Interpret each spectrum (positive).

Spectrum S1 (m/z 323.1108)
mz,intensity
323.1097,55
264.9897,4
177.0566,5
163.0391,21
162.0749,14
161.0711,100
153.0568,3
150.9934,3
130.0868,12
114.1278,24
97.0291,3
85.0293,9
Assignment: Tentative composition C14H20NaO7+. Another ion of the same compound would help confirm this. Some main peaks are unassigned, so the spectrum may be mixed. It comes off at 1.6 min.

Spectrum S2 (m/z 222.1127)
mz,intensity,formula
222.1127,49,precursor
200.9724,8,
181.0496,7,
178.1228,20,C11H16NO+ (CO2 lost)
177.9567,5,
176.0708,26,C10H10NO2+ (C2H6O lost)
165.0549,7,C9H9O3+ (C3H7N lost)
164.0425,12,
163.0754,6,C10H11O2+ (C2H5NO lost)
163.0391,100,C9H7O3+ (C3H9N lost)
159.9693,5,
158.0601,6,C10H8NO+ (C2H8O2 lost)
155.9748,10,
148.0759,6,C9H10NO+ (C3H6O2 lost)
145.0284,7,C9H5O2+ (C3H11NO lost)
141.9590,5,
135.0441,12,C8H7O2+ (C4H9NO lost)
130.0653,10,C9H8N+ (C3H8O3 lost)
119.0493,24,C8H7O+ (C4H9NO2 lost)
113.9638,6,
105.0701,6,C8H9+ (C4H7NO3 lost)
91.0542,9,C7H7+ (C5H9NO3 lost)
Assignment: Ion C12H16NO3+, likely [M+H]+ of C12H15NO3; structure open. This scan alone may not settle the call. It comes off at 1.6 min.
Ranked candidates for C12H15NO3 [M+H]+: 3-(3,4-dihydroxyphenyl)-N-propylprop-2-enamide, CCCNC(=O)C=Cc1ccc(O)c(O)c1 (0.19); 3-(3,4-dihydroxyphenyl)-N-propan-2-ylprop-2-enamide, CC(C)NC(=O)C=Cc1ccc(O)c(O)c1 (0.09); other (0.72)

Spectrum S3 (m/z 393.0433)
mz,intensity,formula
393.0434,5,precursor
232.0148,8,
231.0114,100,C6H8NaO8+ (C9H6O3 lost)
185.0211,17,C9H6NaO3+
164.0426,6,
163.0392,57,C9H7O3+
145.0286,5,C9H5O2+
135.0442,4,
Assignment: Tentatively 2-O-Caffeoylhydroxycitric acid, O=C(O)CC(O)(C(=O)O)C(OC(=O)C=Cc1ccc(O)c(O)c1)C(=O)O (C15H14O11, [M+Na]+). It comes off at 1.6 min.
Ranked candidates for C15H14O11 [M+Na]+: 2-O-Caffeoylhydroxycitric acid, O=C(O)CC(O)(C(=O)O)C(OC(=O)C=Cc1ccc(O)c(O)c1)C(=O)O (0.59); other (0.41)

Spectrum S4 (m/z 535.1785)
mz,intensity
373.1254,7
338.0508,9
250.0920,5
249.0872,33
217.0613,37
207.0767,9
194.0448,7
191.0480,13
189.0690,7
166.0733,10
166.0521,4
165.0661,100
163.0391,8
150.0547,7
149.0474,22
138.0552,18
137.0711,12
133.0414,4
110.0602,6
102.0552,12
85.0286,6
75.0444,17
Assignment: Low-mass fragments fit 138.0552 C7H8NO2+, 137.0711 C7H9N2O+, 110.0602 C6H8NO+, 102.0552 C4H8NO2+, 85.0286 C4H5O2+, 75.0444 C3H7O2+. Ranked ion formulas (unconfirmed): C18H35N2O14S+ (score 0.15, explains 100%). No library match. It comes off at 1.6 min.

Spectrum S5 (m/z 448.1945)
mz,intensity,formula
448.1942,99,precursor
407.1830,6,
406.1721,21,C18H24N5O6+ (CH2N2 lost)
339.0450,5,
321.0329,6,
319.1554,4,
303.1285,10,
302.1297,45,
301.1407,14,
284.1151,9,C14H14N5O2+ (C5H12N2O4 lost)
273.0282,24,C13H7NO6+•
260.1221,15,
259.1189,100,
259.0939,5,
255.0178,33,
237.0073,11,
230.0953,5,
202.9864,9,
184.9785,8,
163.0415,8,
132.0456,5,
Assignment: Tentative composition C19H26N7O6+. It comes off at 1.7 min.

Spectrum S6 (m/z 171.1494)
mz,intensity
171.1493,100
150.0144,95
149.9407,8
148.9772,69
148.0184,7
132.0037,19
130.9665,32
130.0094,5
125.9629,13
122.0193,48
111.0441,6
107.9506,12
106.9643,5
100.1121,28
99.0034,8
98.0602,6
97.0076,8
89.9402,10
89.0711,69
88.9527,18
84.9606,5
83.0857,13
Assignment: Tentative composition C9H19N2O+. The call may need more than this one scan. Some main peaks are unassigned, so the spectrum may be mixed. It comes off at 1.7 min.

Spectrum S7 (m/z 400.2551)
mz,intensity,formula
298.0270,5,
240.0181,13,
239.0927,5,
223.1543,10,C10H23O5+ (C7H15NO4 lost)
213.0983,6,
212.0920,12,C10H14NO4+ (C7H24O5 lost)
202.1073,13,C9H16NO4+ (C8H22O5 lost)
195.0874,8,C7H15O6+
194.1469,9,
194.0811,15,C10H12NO3+
193.1437,100,C9H21O4+
189.0682,7,
184.0756,4,C12H10NO+
182.0837,4,
177.0568,5,
175.1330,8,C9H19O3+
163.0393,14,C9H7O3+
147.1030,4,
145.0519,6,
117.0911,51,C6H13O2+
89.0599,12,C4H9O2+
Assignment: Tentative composition C17H38NO9+. It comes off at 1.7 min.

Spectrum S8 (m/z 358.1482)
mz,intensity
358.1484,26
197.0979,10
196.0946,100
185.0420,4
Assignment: Mass differences fit C6H10O5 to 196.0946. Ranked ion formulas (unconfirmed): C14H25NNaO8+ (score 0.08, explains 88%). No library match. It comes off at 1.7 min.

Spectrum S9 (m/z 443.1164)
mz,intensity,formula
443.1158,100,precursor
413.1106,9,
412.0984,25,C16H21NaO11+•
355.1058,8,
324.0870,11,
274.0660,14,
259.9905,9,
243.0524,9,
240.0208,7,
218.0432,11,C8H10O7+•
201.0367,25,C6H10NaO6+
193.0474,30,C8H10NaO4+
186.0502,24,
185.0424,21,C6H10NaO5+
169.0470,13,C6H10NaO4+
161.0214,36,C7H6NaO3+
158.0572,9,
157.0492,12,C7H9O4+
127.0385,9,C6H7O3+
113.0220,9,
95.0112,8,C3H4NaO2+
85.0292,8,C4H5O2+
Assignment: Ion C17H24NaO12+, likely [M+Na]+ of C17H24O12; structure open. It comes off at 1.7 min.

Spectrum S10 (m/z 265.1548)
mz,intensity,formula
265.1548,100,precursor
248.1325,3,
228.0212,3,
220.1527,5,
219.1495,34,C13H19N2O+ (CH2O2 lost)
178.0606,4,
177.0547,29,C10H9O3+ feruloyl acylium
148.0401,1,
147.0441,5,C9H7O2+ coumaroyl acylium
145.0284,4,C9H5O2+ (C5H16N2O lost)
132.0821,2,
118.0661,1,
88.9533,1,
84.9605,1,
Assignment: Likely Feruloylputrescine, COc1cc(C=CC(=O)NCCCCN)ccc1O (C14H20N2O3, [M+H]+). Class: Cinnamic acids and derivatives. It comes off at 1.7 min.
Ranked candidates for C14H20N2O3 [M+H]+: Feruloylputrescine, COc1cc(C=CC(=O)NCCCCN)ccc1O (0.75); other (0.25)

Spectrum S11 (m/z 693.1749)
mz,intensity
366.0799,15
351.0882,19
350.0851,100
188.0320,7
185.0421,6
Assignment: No formula scored well. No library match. It comes off at 1.7 min.

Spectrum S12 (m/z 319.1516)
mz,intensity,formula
319.1514,72,precursor
303.1272,12,
302.1243,57,C14H16N5O3+ (NH3 lost)
284.1134,5,C14H14N5O2+ (H2O + NH3 lost)
278.1324,19,
277.1293,100,C13H17N4O3+ (CH2N2 lost)
260.1233,4,
259.1190,23,C13H15N4O2+ (CH4N2O lost)
233.1398,7,C12H17N4O+ (C2H2N2O2 lost)
231.0766,11,C12H11N2O3+ (C2H8N4 lost)
132.0445,4,
Assignment: Tentative composition C14H19N6O3+. It comes off at 1.7 min.

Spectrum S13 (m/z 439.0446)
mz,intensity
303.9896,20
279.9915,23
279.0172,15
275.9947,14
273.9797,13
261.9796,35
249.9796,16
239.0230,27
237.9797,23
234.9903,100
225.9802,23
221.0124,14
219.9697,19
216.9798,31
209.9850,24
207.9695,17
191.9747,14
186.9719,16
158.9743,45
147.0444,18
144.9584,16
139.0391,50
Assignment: Likely inorganic or metal-containing ion. It comes off at 1.7 min.

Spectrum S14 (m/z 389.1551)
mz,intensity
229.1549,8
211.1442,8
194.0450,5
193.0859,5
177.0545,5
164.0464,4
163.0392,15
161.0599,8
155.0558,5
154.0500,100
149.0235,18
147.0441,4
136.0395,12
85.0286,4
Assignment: Ranked ion formulas (unconfirmed): C16H25N2O9+ (score 0.65, explains 94%). Under C16H25N2O9+: main product ions: 229.1549 C11H21N2O3+, 211.1442 C11H19N2O2+, 194.0450 C9H8NO4+, 193.0859 C11H13O3+, 177.0545 C10H9O3+, 163.0392 C9H7O3+, 161.0599 C10H9O2+, 154.0500 C7H8NO3+, 149.0235 C8H5O3+, 136.0395 C7H6NO2+. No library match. It comes off at 1.7 min.

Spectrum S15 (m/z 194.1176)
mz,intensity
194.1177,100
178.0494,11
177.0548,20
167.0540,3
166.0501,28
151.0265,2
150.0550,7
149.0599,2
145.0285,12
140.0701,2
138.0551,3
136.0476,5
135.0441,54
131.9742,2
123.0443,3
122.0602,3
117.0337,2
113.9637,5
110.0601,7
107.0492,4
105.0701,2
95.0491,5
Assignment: Ion C11H16NO2+, likely [M+H]+ of C11H15NO2; structure open. It comes off at 1.7 min.

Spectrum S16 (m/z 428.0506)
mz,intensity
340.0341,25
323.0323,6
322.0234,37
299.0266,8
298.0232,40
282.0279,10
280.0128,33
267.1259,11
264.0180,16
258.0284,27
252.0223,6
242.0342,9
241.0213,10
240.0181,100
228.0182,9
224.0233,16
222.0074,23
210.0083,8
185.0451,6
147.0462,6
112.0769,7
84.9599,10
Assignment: No formula scored well. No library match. It comes off at 1.8 min.

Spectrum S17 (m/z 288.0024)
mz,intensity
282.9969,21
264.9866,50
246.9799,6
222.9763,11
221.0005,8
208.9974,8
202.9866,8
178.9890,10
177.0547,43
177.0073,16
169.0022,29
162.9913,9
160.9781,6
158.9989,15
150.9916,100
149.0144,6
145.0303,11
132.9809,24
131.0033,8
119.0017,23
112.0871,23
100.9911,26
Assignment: Reads as calcium adduct ion (CaC9H9N2O5Na+). It comes off at 1.8 min.

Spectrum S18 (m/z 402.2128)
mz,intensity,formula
402.2145,53,precursor
224.0558,28,
223.0837,5,
222.0766,9,
209.0355,4,
207.0687,6,
203.1110,11,
202.1076,100,C9H16NO4+
201.0578,5,
196.0606,7,C9H10NO4+
177.0766,5,C7H13O5+
177.0550,10,C10H9O3+
176.0715,8,C10H10NO2+
166.0526,4,
163.0411,5,
162.0767,6,C6H12NO4+
147.0443,7,C9H7O2+
145.0497,21,C6H9O4+
123.1169,23,C9H15+
102.0914,8,C5H12NO+
84.0818,6,C5H10N+
81.0709,5,C6H9+
Assignment: Ion C19H32NO8+, likely [M+H]+ of C19H31NO8; structure open. Class: Carboxylic acids and derivatives. This scan alone may not settle the call. It comes off at 1.8 min.
Ranked candidates for C19H31NO8 [M+H]+: CC1(C)CC(OC(=O)CCC(=O)O)CC(C)(C)N1CCOC(=O)CCC(=O)O (in silico) (0.18); other (0.82)

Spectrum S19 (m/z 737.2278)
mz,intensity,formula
737.2269,32,precursor
577.1919,5,
576.1772,39,
575.1738,100,C26H32NaO13+ (C6H10O5 lost)
575.0871,4,
413.1208,12,C20H22NaO8+
396.0898,14,
351.1108,4,
240.0210,4,
147.0441,7,C9H7O2+
Assignment: Ion C32H42NaO18+, likely [M+Na]+ of C32H42O18; structure open. It comes off at 1.8 min.

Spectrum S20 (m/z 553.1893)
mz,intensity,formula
229.1187,24,C10H17N2O4+
212.0555,43,C9H10NO5+
195.0486,10,
194.0449,100,C9H8NO4+
167.0553,7,
166.0501,72,C8H8NO3+
163.0625,5,
147.0460,13,
145.0516,5,
132.0672,6,
85.0293,7,C4H5O2+
Assignment: [M+NH4]+ of C21H29NO15; a weak lead is DIBOA dihexose, COc1ccc2c(c1)OC(OC1OC(CO)C(O)C(OC3OC(CO)C(O)C(O)C3O)C1O)C(=O)N2O or something close to it. Class: Benzoxazines. It comes off at 1.8 min.
Ranked candidates for C21H29NO15 [M+NH4]+: DIBOA dihexose, COc1ccc2c(c1)OC(OC1OC(CO)C(O)C(OC3OC(CO)C(O)C(O)C3O)C1O)C(=O)N2O (0.26); COc1ccc2c(c1)OC(OC1OC(CO)C(O)C(O)C1O)C(=O)N2OC1OC(CO)C(O)C(O)C1O (0.13); COc1ccc2c(c1)OC(OC1OC(COC3OC(CO)C(O)C(O)C3O)C(O)C(O)C1O)C(=O)N2O (in silico) (0.05); COc1ccc2c(c1)OC(OC1OC(CO)C(OC3OC(CO)C(O)C(O)C3O)C(O)C1O)C(=O)N2O (in silico) (0.03); DIMBOA + O-Hex-Hex, COc1ccc2c(c1)OC(OC1OC(CO)C(O)C(O)C1OC1OC(CO)C(O)C(O)C1O)C(=O)N2O (in silico) (0.03); other (0.50)

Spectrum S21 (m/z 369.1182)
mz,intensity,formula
182.0813,9,
178.0582,14,
177.0548,100,C10H9O3+ (C7H12O6 lost)
177.0335,4,
164.0707,10,
163.0415,6,
147.0442,8,C9H7O2+
146.0338,3,
145.0285,34,C9H5O2+
117.0335,4,
Assignment: Tentatively 3-O-Feruloylquinic acid, COc1cc(C=CC(=O)OC2CC(O)(C(=O)O)CC(O)C2O)ccc1O (C17H20O9, [M+H]+). Class: Organooxygen compounds. It comes off at 1.8 min.
Ranked candidates for C17H20O9 [M+H]+: 3-O-Feruloylquinic acid, COc1cc(C=CC(=O)OC2CC(O)(C(=O)O)CC(O)C2O)ccc1O (0.67); COc1ccc(C=CC(=O)OC2CC(O)(C(=O)O)CC(O)C2O)cc1O (0.08); 4-Feruloylquinic acid, COc1cc(C=CC(=O)OC2C(O)CC(O)(C(=O)O)CC2O)ccc1O (0.04); other (0.21)

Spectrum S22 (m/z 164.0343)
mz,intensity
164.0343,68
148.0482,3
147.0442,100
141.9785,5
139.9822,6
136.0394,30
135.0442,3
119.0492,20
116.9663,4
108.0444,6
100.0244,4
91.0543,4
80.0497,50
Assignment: Tentative composition C8H6NO3+. It comes off at 1.8 min.

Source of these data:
Organism: Zea mays
Acquired on: Q-Exactive
Preparation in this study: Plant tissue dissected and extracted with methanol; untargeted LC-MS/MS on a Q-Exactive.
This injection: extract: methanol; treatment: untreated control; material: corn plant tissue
Project: Corn-Bacillus Interaction V
Tags: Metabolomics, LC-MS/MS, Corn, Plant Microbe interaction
